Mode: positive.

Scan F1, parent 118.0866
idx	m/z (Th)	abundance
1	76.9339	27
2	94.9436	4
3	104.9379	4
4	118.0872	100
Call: Ion formula probably C5H12NO2+. A better scan would help confirm this. Retention 12.8 min.

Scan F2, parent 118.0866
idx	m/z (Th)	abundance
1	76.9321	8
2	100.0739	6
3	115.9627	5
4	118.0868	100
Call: Ion formula probably C5H12NO2+. A better scan would help confirm this. Retention 12.8 min.

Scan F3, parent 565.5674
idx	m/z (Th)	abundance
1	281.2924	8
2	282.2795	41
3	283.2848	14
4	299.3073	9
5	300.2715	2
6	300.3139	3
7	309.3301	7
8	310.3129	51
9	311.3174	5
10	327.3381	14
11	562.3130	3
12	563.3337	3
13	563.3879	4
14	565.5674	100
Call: Composition C36H73N2O2+; not identified further. A better scan would help confirm this. Retention 12.9 min.

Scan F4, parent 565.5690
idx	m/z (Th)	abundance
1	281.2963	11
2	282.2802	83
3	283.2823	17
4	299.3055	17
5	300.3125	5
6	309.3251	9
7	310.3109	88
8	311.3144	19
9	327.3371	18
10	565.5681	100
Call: Peaks explained: 327.3371 C20H43N2O+, 310.3109 C20H40NO+, 309.3251 C20H41N2+, 299.3055 C18H39N2O+, 282.2802 C18H36NO+, 281.2963 C18H37N2+. [M+H]+ of C36H72N2O2; a weak lead is N-[2-(hexadecanoylamino)ethyl]octadecanamide, CCCCCCCCCCCCCCCCCC(=O)NCCNC(=O)CCCCCCCCCCCCCCC or something close to it. Class: Fatty Acyls. Retention 12.9 min.
Ranked candidates for C36H72N2O2 [M+H]+: N-[2-(hexadecanoylamino)ethyl]octadecanamide, CCCCCCCCCCCCCCCCCC(=O)NCCNC(=O)CCCCCCCCCCCCCCC: 0.55; something else: 0.45

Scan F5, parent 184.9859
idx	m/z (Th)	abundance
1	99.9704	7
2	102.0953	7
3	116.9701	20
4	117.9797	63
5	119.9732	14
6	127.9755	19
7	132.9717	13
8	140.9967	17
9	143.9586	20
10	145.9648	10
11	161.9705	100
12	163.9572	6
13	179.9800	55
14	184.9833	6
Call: Likely inorganic or metal-containing ion. Retention 13.0 min.

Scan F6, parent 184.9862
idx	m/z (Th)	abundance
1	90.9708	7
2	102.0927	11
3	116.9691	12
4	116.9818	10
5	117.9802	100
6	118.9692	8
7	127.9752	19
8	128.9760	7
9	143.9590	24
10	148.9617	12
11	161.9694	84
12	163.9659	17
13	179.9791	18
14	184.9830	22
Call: Likely inorganic or metal-containing ion. Retention 13.0 min.

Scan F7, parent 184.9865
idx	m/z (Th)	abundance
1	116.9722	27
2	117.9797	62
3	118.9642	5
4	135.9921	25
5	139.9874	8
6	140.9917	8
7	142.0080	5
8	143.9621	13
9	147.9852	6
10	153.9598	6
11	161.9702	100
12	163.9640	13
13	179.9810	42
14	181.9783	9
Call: Likely inorganic or metal-containing ion. Retention 13.0 min.

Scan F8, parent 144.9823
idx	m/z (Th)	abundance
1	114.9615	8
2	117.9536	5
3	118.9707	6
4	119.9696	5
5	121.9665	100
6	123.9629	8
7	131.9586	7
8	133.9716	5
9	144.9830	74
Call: Likely inorganic or metal-containing ion. Retention 13.1 min.

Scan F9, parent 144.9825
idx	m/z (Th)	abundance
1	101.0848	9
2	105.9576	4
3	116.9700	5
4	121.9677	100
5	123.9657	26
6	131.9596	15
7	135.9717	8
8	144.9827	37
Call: Likely inorganic or metal-containing ion. Retention 13.1 min.

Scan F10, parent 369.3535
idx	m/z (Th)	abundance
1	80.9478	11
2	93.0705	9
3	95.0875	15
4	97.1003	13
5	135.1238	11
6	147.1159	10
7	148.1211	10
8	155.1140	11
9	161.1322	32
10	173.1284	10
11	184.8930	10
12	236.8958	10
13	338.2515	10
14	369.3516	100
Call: Composition C27H45+; not identified further. A better scan would help confirm this. Retention 13.1 min.

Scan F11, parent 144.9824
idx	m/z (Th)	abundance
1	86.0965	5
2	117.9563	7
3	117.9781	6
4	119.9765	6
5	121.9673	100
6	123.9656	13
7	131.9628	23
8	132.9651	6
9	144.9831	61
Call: Likely inorganic or metal-containing ion. Retention 13.2 min.

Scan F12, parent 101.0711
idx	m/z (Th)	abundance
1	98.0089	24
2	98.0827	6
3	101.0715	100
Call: Ion formula probably C4H9N2O+. Retention 13.2 min.

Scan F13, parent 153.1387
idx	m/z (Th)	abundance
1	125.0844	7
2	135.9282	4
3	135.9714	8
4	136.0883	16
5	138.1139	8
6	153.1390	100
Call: Ion formula probably C9H17N2+. Retention 13.3 min.

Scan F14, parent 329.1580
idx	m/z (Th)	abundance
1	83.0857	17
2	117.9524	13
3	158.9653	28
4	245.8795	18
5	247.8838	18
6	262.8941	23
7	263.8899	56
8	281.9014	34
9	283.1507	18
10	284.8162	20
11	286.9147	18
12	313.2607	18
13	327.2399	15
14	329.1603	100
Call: Losses from the precursor: CH2O2 to 283.1507. No confident formula. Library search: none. Retention 13.5 min.

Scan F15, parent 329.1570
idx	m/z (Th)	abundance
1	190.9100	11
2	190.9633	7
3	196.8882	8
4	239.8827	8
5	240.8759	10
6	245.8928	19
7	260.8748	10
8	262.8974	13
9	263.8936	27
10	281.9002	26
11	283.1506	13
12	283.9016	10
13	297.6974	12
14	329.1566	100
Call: Losses from the precursor: CH2O2 to 283.1506. No confident formula. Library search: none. Retention 13.6 min.

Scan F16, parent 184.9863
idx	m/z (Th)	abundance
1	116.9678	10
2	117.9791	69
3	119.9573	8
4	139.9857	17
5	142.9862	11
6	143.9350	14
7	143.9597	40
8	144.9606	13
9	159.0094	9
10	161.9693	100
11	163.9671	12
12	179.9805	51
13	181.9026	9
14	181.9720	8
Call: Likely inorganic or metal-containing ion. Retention 13.6 min.

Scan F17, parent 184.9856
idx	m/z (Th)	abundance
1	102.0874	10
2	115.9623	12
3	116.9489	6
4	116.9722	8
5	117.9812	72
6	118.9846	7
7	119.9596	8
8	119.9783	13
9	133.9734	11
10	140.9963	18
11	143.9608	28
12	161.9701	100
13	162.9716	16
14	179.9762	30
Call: Likely inorganic or metal-containing ion. Retention 13.6 min.

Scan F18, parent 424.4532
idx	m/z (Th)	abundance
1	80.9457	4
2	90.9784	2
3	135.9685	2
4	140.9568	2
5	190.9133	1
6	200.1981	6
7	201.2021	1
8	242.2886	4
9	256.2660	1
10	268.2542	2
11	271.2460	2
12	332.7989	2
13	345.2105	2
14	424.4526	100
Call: Ion formula probably C28H58NO+. A better scan would help confirm this. Retention 13.7 min.

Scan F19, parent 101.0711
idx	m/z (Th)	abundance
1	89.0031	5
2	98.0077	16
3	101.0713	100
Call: Ion formula probably C4H9N2O+. A better scan would help confirm this. Retention 13.7 min.

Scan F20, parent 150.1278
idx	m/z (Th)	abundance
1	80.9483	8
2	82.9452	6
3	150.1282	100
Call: Composition C10H16N+; not identified further. Retention 13.7 min.

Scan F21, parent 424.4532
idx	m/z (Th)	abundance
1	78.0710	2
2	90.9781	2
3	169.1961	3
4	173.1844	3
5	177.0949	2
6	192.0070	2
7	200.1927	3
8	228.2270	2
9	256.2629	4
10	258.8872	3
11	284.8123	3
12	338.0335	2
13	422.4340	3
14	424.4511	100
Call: Ion formula probably C28H58NO+. A better scan would help confirm this. Retention 13.7 min.

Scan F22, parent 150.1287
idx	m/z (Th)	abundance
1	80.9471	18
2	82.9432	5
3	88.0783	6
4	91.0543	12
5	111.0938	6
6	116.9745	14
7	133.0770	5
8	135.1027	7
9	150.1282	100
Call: Losses from the precursor: C3H9N to 91.0543. Ion formula probably C10H16N+. Retention 13.8 min.

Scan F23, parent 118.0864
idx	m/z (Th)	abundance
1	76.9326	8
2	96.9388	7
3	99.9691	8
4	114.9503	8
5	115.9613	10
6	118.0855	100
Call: Composition C5H12NO2+; not identified further. Retention 13.9 min.

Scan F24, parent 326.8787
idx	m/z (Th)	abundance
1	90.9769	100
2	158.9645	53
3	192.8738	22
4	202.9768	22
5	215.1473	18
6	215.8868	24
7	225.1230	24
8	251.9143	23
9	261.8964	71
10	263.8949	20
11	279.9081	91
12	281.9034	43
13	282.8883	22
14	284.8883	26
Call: Likely inorganic or metal-containing ion. A better scan would help confirm this. Retention 13.9 min.

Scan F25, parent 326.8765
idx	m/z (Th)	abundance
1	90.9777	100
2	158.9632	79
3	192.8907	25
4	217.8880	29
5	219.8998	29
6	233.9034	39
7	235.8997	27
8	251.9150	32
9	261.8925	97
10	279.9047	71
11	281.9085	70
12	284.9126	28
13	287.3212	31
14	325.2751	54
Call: Likely inorganic or metal-containing ion. A better scan would help confirm this. Retention 13.9 min.

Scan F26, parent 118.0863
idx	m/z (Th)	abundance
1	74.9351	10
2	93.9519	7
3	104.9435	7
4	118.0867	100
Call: Composition C5H12NO2+; not identified further. Retention 13.9 min.

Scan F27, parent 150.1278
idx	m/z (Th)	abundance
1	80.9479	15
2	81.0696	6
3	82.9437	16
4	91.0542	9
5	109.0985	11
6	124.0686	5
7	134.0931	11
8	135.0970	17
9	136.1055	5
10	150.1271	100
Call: Losses from the precursor: C3H9N to 91.0542. Composition C10H16N+; not identified further. Retention 13.9 min.

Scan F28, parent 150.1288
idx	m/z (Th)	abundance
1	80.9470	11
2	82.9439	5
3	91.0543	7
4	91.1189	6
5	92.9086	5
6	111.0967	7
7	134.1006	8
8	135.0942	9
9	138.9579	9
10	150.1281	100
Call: Losses from the precursor: C3H9N to 91.0543. Composition C10H16N+; not identified further. A better scan would help confirm this. Retention 14.0 min.

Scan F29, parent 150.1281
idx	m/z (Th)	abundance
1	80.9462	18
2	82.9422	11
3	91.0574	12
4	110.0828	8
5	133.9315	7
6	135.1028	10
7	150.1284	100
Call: Composition C10H16N+; not identified further. A better scan would help confirm this. Retention 14.0 min.

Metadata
Source: Mus musculus
Mass spectrometer: maXis
Study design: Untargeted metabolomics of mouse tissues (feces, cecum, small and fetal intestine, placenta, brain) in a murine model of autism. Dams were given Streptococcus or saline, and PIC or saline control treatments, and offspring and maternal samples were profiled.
Run details: material: small intestine
Data set: CalTech murine model autism study
